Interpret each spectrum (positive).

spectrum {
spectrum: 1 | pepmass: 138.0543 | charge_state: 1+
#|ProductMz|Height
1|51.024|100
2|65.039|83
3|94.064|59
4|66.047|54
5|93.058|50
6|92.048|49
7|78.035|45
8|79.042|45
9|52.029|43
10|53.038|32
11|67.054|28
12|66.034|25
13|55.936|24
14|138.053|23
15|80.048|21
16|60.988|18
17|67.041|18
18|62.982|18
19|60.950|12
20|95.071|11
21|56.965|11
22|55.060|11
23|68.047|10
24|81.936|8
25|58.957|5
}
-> Ion formula C7H8NO2+; adduct and structure open. Estimated probability 1.00. It comes off at 131 s.
Fragment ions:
138.053 C7H8NO2+ (precursor)
94.064 C6H8N+
92.048 C6H6N+
78.035 C5H4N+
67.054 C5H7+
66.034 C4H4N+
65.039 C5H5+
53.038 C4H5+

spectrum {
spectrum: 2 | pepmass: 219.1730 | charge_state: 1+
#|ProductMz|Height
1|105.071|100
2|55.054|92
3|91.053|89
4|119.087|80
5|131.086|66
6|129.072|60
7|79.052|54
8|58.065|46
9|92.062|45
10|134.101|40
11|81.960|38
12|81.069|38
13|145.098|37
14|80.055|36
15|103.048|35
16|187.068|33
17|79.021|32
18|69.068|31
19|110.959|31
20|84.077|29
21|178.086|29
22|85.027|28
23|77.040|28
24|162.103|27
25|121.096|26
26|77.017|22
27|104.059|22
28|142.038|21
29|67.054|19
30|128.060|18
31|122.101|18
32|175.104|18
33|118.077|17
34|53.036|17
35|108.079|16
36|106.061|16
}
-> Ion formula C15H23O+; adduct and structure open. Much of the strong signal is not assigned to this ion. It comes off at 133 s.

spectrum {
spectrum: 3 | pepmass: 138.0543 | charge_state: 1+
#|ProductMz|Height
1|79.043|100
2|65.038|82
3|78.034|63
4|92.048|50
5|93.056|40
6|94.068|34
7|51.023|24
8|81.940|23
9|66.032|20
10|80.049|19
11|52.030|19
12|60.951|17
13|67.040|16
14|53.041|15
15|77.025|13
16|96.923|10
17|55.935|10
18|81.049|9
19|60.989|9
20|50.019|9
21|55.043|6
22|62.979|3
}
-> Ion formula C7H8NO2+; adduct and structure open. This scan alone may not settle the call. It comes off at 134 s.

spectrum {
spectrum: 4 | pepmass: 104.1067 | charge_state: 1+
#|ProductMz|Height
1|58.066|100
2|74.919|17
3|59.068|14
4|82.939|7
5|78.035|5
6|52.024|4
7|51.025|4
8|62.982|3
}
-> Ion formula C5H14NO+; adduct and structure open. This scan alone may not settle the call. Estimated probability 0.98. It comes off at 134 s.
Fragment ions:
58.066 C3H8N+

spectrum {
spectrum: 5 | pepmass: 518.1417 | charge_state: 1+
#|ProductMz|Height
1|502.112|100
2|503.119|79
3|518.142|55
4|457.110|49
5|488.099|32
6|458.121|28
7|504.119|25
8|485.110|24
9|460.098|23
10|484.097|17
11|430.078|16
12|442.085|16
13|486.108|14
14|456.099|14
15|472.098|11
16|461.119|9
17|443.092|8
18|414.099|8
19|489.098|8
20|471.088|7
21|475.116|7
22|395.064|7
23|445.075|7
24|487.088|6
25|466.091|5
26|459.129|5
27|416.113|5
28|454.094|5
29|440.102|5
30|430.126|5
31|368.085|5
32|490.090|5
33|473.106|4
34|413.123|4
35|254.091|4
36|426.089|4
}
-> Precursor loses C2H6O to 472.098, C2H4O2 to 458.121. It comes off at 135 s.

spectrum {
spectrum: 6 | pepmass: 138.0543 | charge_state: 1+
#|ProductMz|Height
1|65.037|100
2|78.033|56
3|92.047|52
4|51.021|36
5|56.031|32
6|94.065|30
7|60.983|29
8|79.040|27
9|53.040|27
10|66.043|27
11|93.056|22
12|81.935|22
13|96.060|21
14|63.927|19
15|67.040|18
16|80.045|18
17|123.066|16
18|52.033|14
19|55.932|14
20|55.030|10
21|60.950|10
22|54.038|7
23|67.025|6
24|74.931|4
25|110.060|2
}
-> Ion formula C7H8NO2+; adduct and structure open. This scan alone may not settle the call. Much of the strong signal is not assigned to this ion. It comes off at 135 s.

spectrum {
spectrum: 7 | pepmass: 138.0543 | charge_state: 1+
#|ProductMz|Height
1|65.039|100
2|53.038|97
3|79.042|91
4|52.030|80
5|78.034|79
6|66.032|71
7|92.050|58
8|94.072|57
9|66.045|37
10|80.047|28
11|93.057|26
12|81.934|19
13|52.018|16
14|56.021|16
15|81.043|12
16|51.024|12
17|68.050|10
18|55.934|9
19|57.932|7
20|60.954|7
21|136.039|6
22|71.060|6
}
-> Ion formula C7H8NO2+; adduct and structure open. This scan alone may not settle the call. Estimated probability 0.98. It comes off at 138 s.
Fragment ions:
92.050 C6H6N+
78.034 C5H4N+
65.039 C5H5+
53.038 C4H5+
52.018 C3H2N+
51.024 C4H3+

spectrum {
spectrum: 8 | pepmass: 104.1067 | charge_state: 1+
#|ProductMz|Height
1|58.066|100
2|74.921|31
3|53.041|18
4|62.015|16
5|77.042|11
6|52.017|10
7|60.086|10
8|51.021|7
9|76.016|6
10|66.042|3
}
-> Ion formula C5H14NO+; adduct and structure open. Class: Organonitrogen compounds. This scan alone may not settle the call. Estimated probability 0.98. It comes off at 138 s.
Fragment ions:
58.066 C3H8N+

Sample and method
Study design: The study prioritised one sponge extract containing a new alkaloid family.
Method: UPLC-QTOF MS/MS, Agilent 6545
Run type: standard
Study: Marine Specimens Lab
